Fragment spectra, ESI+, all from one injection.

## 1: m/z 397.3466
81.070	25	C6H9+
83.086	45	C6H11+
93.070	12	C7H9+
95.086	24	C7H11+
105.070	15	C8H9+
107.086	16	C8H11+
109.101	18	C8H13+
119.086	18	C9H11+
121.101	19	C9H13+
123.117	14	C9H15+
125.133	21	C9H17+
133.101	18	C10H13+
135.117	11	C10H15+
143.087	9	C11H11+
145.101	10	C11H13+
147.117	18	C11H15+
149.133	14	C11H17+
157.102	8	C12H13+
159.117	24	C12H15+
161.132	15	C12H17+
173.133	12	C13H17+
185.133	9	C14H17+
187.148	9	C14H19+
189.164	11	C14H21+
199.149	21	C15H19+
201.165	11	C15H21+
213.163	8	C16H21+
215.181	8
225.162	8
253.196	35	C19H25+
255.210	8	C19H27+
271.206	22	C19H27O+
295.243	8	C22H31+
352.358	24
379.338	46
397.347	100	C28H45O+ precursor
Call: The ion is C28H45O+. RT = 8.8 min

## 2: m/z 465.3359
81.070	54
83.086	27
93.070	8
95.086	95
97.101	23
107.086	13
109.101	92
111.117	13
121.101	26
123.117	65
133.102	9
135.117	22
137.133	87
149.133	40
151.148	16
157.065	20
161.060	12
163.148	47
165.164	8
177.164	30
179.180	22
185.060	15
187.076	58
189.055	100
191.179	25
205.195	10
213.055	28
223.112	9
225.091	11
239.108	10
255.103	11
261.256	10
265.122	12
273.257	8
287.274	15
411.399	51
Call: Ranked ion formulas (unconfirmed): C31H45O3+ (score 0.88, explains 95%). Top candidate: [M+H]+ of C31H44O3. If C31H45O3+: peaks explained: 287.274 C21H35+, 273.257 C20H33+, 265.122 C18H17O2+, 255.103 C16H15O3+, 239.108 C16H15O2+, 225.091 C15H13O2+, 223.112 C16H15O+, 213.055 C13H9O3+, 205.195 C15H25+, 191.179 C14H23+, 189.055 C11H9O3+, 187.076 C12H11O2+, 185.060 C12H9O2+, 179.180 C13H23+, 177.164 C13H21+, 165.164 C12H21+, 163.148 C12H19+, 161.060 C10H9O2+, 157.065 C11H9O+, 151.148 C11H19+, 149.133 C11H17+, 137.133 C10H17+, 135.117 C10H15+, 133.102 C10H13+, 123.117 C9H15+, 121.101 C9H13+, 111.117 C8H15+, 109.101 C8H13+, 107.086 C8H11+, 97.101 C7H13+, 95.086 C7H11+, 93.070 C7H9+, 83.086 C6H11+, 81.070 C6H9+. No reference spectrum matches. RT = 8.8 min

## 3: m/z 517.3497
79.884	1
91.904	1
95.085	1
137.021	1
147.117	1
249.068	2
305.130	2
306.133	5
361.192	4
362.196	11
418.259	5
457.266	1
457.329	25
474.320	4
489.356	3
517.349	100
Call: Tentative composition C29H50NaO6+. RT = 9.0 min

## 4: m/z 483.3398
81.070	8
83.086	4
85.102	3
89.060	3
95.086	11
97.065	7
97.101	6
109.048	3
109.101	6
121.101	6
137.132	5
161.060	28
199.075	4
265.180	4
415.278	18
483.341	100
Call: Precursor loses C5H8 to 415.278. By mass alone: 137.132 C10H17+, 121.101 C9H13+, 109.101 C8H13+, 97.101 C7H13+, 97.065 C6H9O+, 95.086 C7H11+, 89.060 C4H9O2+, 85.102 C6H13+, 83.086 C6H11+, 81.070 C6H9+. No confident formula. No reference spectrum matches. RT = 8.7 min

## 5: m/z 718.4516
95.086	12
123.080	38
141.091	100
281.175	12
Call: By mass alone: 141.091 C8H13O2+, 123.080 C8H11O+, 95.086 C7H11+. Ranked ion formulas (unconfirmed): C33H69NO13P+ (score 0.27, explains 100%); C40H64NO10+ (score 0.17, explains 100%); C38H65NNaO10+ (score 0.13, explains 100%). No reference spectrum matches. RT = 8.7 min

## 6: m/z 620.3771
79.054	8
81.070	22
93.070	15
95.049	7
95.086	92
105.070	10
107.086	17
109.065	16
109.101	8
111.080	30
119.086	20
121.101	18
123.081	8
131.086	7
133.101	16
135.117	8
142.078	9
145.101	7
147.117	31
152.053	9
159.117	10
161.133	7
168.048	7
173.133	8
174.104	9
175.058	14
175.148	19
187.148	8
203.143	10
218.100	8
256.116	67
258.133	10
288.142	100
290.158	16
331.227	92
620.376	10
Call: By mass alone: 173.133 C13H17+, 161.133 C12H17+, 159.117 C12H15+, 147.117 C11H15+, 145.101 C11H13+, 135.117 C10H15+, 133.101 C10H13+, 131.086 C10H11+, 123.081 C8H11O+, 121.101 C9H13+, 119.086 C9H11+, 111.080 C7H11O+, 109.101 C8H13+, 109.065 C7H9O+, 107.086 C8H11+, 105.070 C8H9+, 95.086 C7H11+, 95.049 C6H7O+, 93.070 C7H9+, 81.070 C6H9+, 79.054 C6H7+. No confident formula. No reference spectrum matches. RT = 8.6 min

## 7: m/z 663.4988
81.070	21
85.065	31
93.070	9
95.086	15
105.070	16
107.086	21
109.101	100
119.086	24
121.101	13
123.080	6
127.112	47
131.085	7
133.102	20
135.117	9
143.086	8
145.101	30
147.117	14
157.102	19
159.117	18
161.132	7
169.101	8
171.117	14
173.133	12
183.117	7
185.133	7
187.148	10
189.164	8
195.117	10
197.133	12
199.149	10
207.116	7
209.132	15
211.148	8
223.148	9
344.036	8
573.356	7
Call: Ranked ion formulas (unconfirmed): C43H67O5+ (score 0.70, explains 100%); C36H72O8P+ (score 0.11, explains 100%). If C43H67O5+: fragments: 223.148 C17H19+, 211.148 C16H19+, 209.132 C16H17+, 207.116 C16H15+, 199.149 C15H19+, 197.133 C15H17+, 195.117 C15H15+, 189.164 C14H21+, 187.148 C14H19+, 185.133 C14H17+, 183.117 C14H15+, 173.133 C13H17+, 171.117 C13H15+, 169.101 C13H13+, 161.132 C12H17+, 159.117 C12H15+, 157.102 C12H13+, 147.117 C11H15+, 145.101 C11H13+, 143.086 C11H11+, 135.117 C10H15+, 133.102 C10H13+, 131.085 C10H11+, 127.112 C8H15O+, 123.080 C8H11O+, 121.101 C9H13+, 119.086 C9H11+, 109.101 C8H13+, 107.086 C8H11+, 105.070 C8H9+, 95.086 C7H11+, 93.070 C7H9+, 85.065 C5H9O+, 81.070 C6H9+. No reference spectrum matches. RT = 8.8 min

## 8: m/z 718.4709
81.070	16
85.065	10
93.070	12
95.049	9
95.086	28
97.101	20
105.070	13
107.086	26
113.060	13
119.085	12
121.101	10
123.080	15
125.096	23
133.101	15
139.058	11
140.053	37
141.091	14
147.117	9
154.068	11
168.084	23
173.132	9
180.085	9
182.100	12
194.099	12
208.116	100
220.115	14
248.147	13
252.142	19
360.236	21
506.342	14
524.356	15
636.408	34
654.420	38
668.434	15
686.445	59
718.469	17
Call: Precursor loses CH4O to 686.445. By mass alone: 173.132 C13H17+, 147.117 C11H15+, 141.091 C8H13O2+, 133.101 C10H13+, 125.096 C8H13O+, 123.080 C8H11O+, 121.101 C9H13+, 119.085 C9H11+, 113.060 C6H9O2+, 107.086 C8H11+, 105.070 C8H9+, 97.101 C7H13+, 95.086 C7H11+, 95.049 C6H7O+, 93.070 C7H9+, 85.065 C5H9O+, 81.070 C6H9+. No confident formula. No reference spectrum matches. RT = 8.7 min

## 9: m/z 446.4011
81.070	2
91.054	11	C7H7+
95.086	3
95.926	2
97.101	4	C7H13+
105.070	11	C8H9+
109.101	3
117.070	9	C9H9+
119.085	2
120.081	17	C8H10N+
120.990	3
131.086	6	C10H11+
145.101	2
165.092	2
184.889	3
195.971	3
218.191	100	C15H24N+
228.233	20	C14H30NO+
236.201	18	C15H26NO+
277.027	2
381.086	2
398.105	2
419.668	2
425.835	2
428.390	23	C29H50NO+ (H2O lost)
446.397	9	C29H52NO2+ precursor
Call: Tentative composition C29H52NO2+. RT = 8.6 min

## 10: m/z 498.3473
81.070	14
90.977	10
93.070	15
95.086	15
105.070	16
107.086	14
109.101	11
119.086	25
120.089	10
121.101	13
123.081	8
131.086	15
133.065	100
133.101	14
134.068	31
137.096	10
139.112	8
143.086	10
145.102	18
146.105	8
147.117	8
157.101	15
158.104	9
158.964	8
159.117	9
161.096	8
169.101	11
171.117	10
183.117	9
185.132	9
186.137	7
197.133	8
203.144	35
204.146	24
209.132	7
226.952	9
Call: By mass alone: 171.117 C13H15+, 169.101 C13H13+, 159.117 C12H15+, 157.101 C12H13+, 147.117 C11H15+, 145.102 C11H13+, 143.086 C11H11+, 139.112 C9H15O+, 137.096 C9H13O+, 133.101 C10H13+, 131.086 C10H11+, 123.081 C8H11O+, 121.101 C9H13+, 119.086 C9H11+, 109.101 C8H13+, 107.086 C8H11+, 105.070 C8H9+, 95.086 C7H11+, 93.070 C7H9+, 81.070 C6H9+. No confident formula. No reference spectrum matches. RT = 9.1 min

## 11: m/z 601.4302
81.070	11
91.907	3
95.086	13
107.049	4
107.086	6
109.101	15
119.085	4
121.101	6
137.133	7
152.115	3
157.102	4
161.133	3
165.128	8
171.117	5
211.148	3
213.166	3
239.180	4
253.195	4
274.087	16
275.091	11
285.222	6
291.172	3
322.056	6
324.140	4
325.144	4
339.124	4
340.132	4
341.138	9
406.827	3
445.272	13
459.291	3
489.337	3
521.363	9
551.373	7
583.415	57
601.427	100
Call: By mass alone: 171.117 C13H15+, 165.128 C11H17O+, 161.133 C12H17+, 157.102 C12H13+, 137.133 C10H17+, 121.101 C9H13+, 109.101 C8H13+, 107.086 C8H11+, 107.049 C7H7O+, 95.086 C7H11+, 81.070 C6H9+. No confident formula. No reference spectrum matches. RT = 8.8 min

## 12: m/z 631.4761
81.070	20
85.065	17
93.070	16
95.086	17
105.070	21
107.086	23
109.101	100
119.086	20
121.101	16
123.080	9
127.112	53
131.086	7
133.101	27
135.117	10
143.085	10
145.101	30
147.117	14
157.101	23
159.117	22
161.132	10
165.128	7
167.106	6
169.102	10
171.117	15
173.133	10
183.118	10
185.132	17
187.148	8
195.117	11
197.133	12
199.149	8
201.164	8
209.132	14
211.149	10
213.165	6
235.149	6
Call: Ranked ion formulas (unconfirmed): C39H67O4S+ (score 0.81, explains 100%). Top candidate: [M+H]+ of C39H66O4S. If C39H67O4S+: peaks explained: 235.149 C18H19+, 213.165 C16H21+, 211.149 C16H19+, 209.132 C16H17+, 201.164 C15H21+, 199.149 C15H19+, 197.133 C15H17+, 195.117 C15H15+, 187.148 C14H19+, 185.132 C14H17+, 183.118 C14H15+, 173.133 C13H17+, 171.117 C13H15+, 169.102 C13H13+, 167.106 C10H15O2+, 165.128 C11H17O+, 161.132 C12H17+, 159.117 C12H15+, 157.101 C12H13+, 147.117 C11H15+, 145.101 C11H13+, 143.085 C11H11+, 135.117 C10H15+, 133.101 C10H13+, 131.086 C10H11+, 127.112 C8H15O+, 123.080 C8H11O+, 121.101 C9H13+, 119.086 C9H11+, 109.101 C8H13+, 107.086 C8H11+, 105.070 C8H9+, 95.086 C7H11+, 93.070 C7H9+, 85.065 C5H9O+, 81.070 C6H9+. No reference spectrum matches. RT = 8.8 min

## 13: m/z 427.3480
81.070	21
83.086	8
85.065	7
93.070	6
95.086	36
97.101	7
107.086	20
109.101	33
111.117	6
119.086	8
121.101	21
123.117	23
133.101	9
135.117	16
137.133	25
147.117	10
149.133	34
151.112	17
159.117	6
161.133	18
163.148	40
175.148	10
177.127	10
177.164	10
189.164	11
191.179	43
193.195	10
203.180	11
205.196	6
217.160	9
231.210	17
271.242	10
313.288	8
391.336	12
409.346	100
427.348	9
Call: By mass alone: 163.148 C12H19+, 161.133 C12H17+, 159.117 C12H15+, 151.112 C10H15O+, 149.133 C11H17+, 147.117 C11H15+, 137.133 C10H17+, 135.117 C10H15+, 133.101 C10H13+, 123.117 C9H15+, 121.101 C9H13+, 119.086 C9H11+, 111.117 C8H15+, 109.101 C8H13+, 107.086 C8H11+, 97.101 C7H13+, 95.086 C7H11+, 93.070 C7H9+, 85.065 C5H9O+, 83.086 C6H11+, 81.070 C6H9+. No confident formula. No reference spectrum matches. RT = 8.7 min

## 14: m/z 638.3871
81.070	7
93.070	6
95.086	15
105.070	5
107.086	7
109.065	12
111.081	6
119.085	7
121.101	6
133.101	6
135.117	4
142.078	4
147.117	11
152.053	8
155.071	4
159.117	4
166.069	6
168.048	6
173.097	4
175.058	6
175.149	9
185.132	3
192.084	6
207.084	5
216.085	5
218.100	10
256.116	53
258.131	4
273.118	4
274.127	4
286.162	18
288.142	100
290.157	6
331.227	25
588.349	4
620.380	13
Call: By mass alone: 147.117 C11H15+, 133.101 C10H13+, 121.101 C9H13+, 119.085 C9H11+, 111.081 C7H11O+, 109.065 C7H9O+, 107.086 C8H11+, 95.086 C7H11+, 93.070 C7H9+, 81.070 C6H9+. No confident formula. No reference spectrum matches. RT = 8.6 min

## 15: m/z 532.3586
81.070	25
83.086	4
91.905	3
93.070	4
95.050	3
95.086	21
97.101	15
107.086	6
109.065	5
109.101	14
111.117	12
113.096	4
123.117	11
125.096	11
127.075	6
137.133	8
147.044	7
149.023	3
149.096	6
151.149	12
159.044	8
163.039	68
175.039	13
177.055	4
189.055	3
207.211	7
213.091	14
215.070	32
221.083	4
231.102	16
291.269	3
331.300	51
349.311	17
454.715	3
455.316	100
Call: By mass alone: 151.149 C11H19+, 149.096 C10H13O+, 137.133 C10H17+, 127.075 C7H11O2+, 125.096 C8H13O+, 123.117 C9H15+, 111.117 C8H15+, 109.101 C8H13+, 109.065 C7H9O+, 107.086 C8H11+, 97.101 C7H13+, 95.086 C7H11+, 81.070 C6H9+. Ranked ion formulas (unconfirmed): C28H55NO4PS+ (score 0.12, explains 100%). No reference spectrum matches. RT = 8.7 min

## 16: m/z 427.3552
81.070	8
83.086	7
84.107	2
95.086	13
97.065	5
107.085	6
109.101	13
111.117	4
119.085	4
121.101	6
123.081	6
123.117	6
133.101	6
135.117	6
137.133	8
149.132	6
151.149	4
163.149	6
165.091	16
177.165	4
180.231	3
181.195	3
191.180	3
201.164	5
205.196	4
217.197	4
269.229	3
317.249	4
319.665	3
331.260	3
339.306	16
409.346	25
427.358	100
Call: Precursor loses H2O to 409.346. By mass alone: 163.149 C12H19+, 151.149 C11H19+, 149.132 C11H17+, 137.133 C10H17+, 135.117 C10H15+, 133.101 C10H13+, 123.117 C9H15+, 123.081 C8H11O+, 121.101 C9H13+, 119.085 C9H11+, 111.117 C8H15+, 109.101 C8H13+, 107.085 C8H11+, 97.065 C6H9O+, 95.086 C7H11+, 83.086 C6H11+, 81.070 C6H9+. Ranked ion formulas (unconfirmed): C27H48NaO2+ (score 0.31, explains 96%). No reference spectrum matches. RT = 8.7 min

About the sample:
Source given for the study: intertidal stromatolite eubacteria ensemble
MS platform: Q Exactive
Study design: Stromatolite samples from an intertidal pool were profiled by LC-MS/MS for natural products. Four subsamples (flags) were extracted, and one bulk extract was separated into C18 flash chromatography fractions.
Preparation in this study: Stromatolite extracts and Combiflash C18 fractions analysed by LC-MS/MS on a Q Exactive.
Sample: setting: intertidal pool
Title: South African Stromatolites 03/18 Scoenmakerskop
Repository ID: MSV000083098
